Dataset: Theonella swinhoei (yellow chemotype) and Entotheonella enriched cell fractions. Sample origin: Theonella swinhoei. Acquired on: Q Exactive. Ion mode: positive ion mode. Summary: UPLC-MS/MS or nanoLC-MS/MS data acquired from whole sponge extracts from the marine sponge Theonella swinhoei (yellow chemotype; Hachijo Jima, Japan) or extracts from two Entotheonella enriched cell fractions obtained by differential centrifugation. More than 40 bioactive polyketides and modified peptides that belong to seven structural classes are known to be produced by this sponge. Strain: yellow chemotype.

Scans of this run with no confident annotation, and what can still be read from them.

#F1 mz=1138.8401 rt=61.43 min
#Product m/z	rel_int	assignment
81.070	36.47	C6H9+
83.086	17.52	C6H11+
87.045	72.61	C4H7O2+
88.113	18.13
89.060	100.00	C4H9O2+
91.058	45.56
95.086	32.06	C7H11+
97.065	18.76	C6H9O+
97.102	13.79	C7H13+
99.081	34.42	C6H11O+
101.060	33.28	C5H9O2+
105.034	25.63	C7H5O+
109.102	22.78	C8H13+
113.060	98.34	C6H9O2+
115.076	44.07	C6H11O2+
117.091	69.68	C6H13O2+
123.117	14.73	C9H15+
133.086	37.28
149.023	25.22
167.056	29.10	C5H11O6+
184.073	24.33
212.103	13.15
225.043	50.29
239.094	24.02	C12H15O5+
285.009	18.24	C7H9O12+
299.061	45.48
359.028	20.12
435.373	27.88
Identity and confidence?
Tentative composition C57H120NO20+. This spectrum alone may not be enough to confirm it.

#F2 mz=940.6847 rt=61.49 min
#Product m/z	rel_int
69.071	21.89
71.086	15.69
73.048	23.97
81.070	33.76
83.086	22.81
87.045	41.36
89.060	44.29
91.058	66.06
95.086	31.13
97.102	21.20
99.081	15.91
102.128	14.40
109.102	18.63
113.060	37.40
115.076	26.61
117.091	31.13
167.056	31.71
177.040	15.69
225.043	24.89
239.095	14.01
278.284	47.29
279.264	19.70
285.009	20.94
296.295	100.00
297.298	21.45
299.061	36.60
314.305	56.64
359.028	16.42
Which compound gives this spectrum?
Fragments with one fitting formula: 102.128 C6H16N+, 97.102 C7H13+, 89.060 C4H9O2+, 87.045 C4H7O2+, 83.086 C6H11+, 81.070 C6H9+, 71.086 C5H11+, 69.071 C5H9+. Often a marker: 89.060 (polyethylene glycol unit); isomers are possible. No confident formula. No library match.

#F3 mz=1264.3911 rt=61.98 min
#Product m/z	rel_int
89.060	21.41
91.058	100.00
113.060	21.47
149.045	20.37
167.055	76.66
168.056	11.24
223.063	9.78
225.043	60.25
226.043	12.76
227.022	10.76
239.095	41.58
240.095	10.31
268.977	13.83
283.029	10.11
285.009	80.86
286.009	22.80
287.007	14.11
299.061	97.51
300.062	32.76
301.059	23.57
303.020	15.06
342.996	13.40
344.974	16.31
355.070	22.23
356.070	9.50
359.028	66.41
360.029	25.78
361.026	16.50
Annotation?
Reads as siloxane background ion.

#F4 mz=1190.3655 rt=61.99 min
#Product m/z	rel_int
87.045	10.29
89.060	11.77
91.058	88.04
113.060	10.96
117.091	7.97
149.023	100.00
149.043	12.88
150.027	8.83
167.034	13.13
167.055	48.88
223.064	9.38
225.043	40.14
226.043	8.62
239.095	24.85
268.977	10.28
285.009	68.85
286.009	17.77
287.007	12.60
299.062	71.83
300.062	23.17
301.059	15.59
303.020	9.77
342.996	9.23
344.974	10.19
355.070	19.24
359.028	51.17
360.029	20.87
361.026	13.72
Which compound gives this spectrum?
Reads as siloxane background ion. A better scan would help confirm this.

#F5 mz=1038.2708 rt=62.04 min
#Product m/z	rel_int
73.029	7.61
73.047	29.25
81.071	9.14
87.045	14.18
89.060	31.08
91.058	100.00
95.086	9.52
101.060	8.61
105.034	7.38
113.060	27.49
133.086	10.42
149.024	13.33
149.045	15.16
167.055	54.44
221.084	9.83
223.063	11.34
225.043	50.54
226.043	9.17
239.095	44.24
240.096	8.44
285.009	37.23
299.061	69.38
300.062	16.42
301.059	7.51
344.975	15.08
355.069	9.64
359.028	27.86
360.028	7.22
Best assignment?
Reads as siloxane background ion.

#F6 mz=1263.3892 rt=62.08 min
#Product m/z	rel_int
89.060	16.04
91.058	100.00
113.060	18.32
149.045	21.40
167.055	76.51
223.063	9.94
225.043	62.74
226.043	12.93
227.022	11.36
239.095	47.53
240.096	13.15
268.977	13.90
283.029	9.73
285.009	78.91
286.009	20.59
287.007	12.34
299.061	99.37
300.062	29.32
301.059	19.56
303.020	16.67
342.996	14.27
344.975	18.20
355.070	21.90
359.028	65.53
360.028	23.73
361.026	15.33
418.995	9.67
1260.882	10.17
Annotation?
Reads as siloxane background ion.

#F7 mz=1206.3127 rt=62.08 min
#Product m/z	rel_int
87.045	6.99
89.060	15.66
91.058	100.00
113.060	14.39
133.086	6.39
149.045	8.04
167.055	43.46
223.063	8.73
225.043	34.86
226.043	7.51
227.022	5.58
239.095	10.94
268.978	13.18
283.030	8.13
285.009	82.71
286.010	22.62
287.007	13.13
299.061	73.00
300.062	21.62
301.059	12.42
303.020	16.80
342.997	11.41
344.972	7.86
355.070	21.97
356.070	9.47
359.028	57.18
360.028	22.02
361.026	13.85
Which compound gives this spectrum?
Reads as siloxane background ion.

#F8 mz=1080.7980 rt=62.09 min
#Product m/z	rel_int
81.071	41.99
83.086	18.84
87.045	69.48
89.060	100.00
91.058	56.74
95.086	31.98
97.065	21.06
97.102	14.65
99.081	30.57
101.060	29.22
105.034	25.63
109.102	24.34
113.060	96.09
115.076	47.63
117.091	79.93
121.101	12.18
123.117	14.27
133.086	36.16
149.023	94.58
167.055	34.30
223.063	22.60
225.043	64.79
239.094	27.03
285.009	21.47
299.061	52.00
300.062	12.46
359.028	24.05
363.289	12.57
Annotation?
Fragments with one fitting formula: 97.102 C7H13+, 89.060 C4H9O2+, 87.045 C4H7O2+, 83.086 C6H11+, 81.071 C6H9+. Often a marker: 89.060 (polyethylene glycol unit); isomers are possible. No confident formula. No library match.

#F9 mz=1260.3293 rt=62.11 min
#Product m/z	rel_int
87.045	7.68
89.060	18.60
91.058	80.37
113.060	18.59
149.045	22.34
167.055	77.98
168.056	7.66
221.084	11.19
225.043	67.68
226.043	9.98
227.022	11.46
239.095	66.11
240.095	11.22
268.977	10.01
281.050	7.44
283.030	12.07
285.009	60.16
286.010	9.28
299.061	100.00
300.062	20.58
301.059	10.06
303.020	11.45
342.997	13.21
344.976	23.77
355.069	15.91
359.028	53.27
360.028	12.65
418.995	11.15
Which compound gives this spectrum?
Reads as siloxane background ion.

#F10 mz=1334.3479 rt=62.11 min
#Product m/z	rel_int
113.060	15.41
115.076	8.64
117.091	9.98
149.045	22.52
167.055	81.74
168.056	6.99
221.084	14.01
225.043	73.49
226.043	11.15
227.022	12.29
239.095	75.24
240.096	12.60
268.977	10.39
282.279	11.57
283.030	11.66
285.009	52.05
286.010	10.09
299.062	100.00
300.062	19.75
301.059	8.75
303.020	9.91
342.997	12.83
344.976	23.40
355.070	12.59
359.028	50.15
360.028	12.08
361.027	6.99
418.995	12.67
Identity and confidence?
Reads as siloxane background ion.

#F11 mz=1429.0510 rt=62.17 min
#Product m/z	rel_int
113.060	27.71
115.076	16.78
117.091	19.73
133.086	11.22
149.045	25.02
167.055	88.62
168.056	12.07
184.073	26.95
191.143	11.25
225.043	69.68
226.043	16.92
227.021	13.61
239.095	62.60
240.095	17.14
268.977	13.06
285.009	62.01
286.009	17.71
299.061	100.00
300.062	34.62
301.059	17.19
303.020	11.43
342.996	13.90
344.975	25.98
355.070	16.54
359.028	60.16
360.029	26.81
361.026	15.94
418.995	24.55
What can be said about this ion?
Reads as siloxane background ion.

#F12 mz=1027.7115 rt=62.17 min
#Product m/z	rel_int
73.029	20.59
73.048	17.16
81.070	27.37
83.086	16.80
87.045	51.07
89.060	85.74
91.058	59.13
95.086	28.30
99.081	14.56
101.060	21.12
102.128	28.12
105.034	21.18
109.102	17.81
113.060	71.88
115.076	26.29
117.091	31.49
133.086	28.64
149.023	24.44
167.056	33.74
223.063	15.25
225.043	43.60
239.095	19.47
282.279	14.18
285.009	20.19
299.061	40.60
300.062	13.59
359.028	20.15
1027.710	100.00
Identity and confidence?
Fragments with one fitting formula: 102.128 C6H16N+, 89.060 C4H9O2+, 87.045 C4H7O2+, 83.086 C6H11+, 81.070 C6H9+, 73.029 C3H5O2+. Often a marker: 89.060 (polyethylene glycol unit); isomers are possible. No confident formula. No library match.

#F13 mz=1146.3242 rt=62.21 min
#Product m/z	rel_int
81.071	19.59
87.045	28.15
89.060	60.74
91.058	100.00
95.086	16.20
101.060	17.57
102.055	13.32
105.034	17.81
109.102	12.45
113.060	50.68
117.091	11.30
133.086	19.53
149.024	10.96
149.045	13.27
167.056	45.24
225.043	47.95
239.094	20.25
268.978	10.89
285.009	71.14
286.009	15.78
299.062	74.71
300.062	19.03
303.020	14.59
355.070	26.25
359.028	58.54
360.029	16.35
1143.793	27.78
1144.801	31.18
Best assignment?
Reads as siloxane background ion.

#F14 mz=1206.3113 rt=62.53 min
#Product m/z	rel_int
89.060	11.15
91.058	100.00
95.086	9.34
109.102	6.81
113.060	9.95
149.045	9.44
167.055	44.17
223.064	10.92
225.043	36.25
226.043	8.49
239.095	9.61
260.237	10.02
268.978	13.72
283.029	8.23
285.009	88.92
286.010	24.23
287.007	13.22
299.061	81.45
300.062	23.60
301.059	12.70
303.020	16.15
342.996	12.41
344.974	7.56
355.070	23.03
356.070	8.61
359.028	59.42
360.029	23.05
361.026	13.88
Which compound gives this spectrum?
Reads as siloxane background ion.

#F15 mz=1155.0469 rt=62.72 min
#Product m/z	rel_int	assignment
81.070	17.99	C6H9+
83.086	15.66	C6H11+
85.102	19.98	C6H13+
89.060	4.58
95.086	31.79	C7H11+
97.102	11.21	C7H13+
109.102	20.72	C8H13+
111.117	4.03	C8H15+
113.060	3.13
123.117	11.03	C9H15+
137.132	5.35	C10H17+
239.237	12.40	C16H31O+
257.247	7.07	C16H33O2+
313.273	100.00	C19H37O3+
314.277	19.85
551.503	25.66
552.507	10.04
What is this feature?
Tentative composition C70H140NO10+.

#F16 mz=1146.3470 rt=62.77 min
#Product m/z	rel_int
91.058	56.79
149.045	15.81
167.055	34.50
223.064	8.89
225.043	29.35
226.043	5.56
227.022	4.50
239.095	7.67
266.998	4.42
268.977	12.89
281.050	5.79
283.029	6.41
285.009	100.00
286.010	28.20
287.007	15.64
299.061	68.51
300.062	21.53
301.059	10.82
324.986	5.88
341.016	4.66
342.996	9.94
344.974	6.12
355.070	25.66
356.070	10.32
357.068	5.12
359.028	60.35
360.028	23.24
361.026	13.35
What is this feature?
Reads as siloxane background ion.

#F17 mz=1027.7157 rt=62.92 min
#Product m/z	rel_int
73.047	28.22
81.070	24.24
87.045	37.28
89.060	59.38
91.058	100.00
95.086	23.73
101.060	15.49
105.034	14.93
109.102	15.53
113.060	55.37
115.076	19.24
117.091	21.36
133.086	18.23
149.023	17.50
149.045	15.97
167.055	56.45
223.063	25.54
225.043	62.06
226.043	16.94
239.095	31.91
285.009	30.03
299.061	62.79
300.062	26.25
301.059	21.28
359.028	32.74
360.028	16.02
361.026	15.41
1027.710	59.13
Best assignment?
Fragments with one fitting formula: 89.060 C4H9O2+, 87.045 C4H7O2+, 81.070 C6H9+. Often a marker: 89.060 (polyethylene glycol unit); isomers are possible. No confident formula. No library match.

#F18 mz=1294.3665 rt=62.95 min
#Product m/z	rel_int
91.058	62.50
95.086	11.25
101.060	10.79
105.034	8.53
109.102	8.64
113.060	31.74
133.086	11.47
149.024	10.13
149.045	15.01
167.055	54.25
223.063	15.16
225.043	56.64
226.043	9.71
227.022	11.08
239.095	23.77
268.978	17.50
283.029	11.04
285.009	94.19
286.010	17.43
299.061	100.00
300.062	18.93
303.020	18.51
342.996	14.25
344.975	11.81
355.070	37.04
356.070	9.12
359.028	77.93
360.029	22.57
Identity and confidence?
Reads as siloxane background ion.

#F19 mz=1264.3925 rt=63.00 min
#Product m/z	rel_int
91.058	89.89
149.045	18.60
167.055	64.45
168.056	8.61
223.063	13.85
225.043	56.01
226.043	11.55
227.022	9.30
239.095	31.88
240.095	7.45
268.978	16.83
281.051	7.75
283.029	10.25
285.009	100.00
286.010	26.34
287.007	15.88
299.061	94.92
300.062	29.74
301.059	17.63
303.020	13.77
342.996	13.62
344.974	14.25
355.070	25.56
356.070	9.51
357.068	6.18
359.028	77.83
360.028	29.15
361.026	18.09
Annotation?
Reads as siloxane background ion.
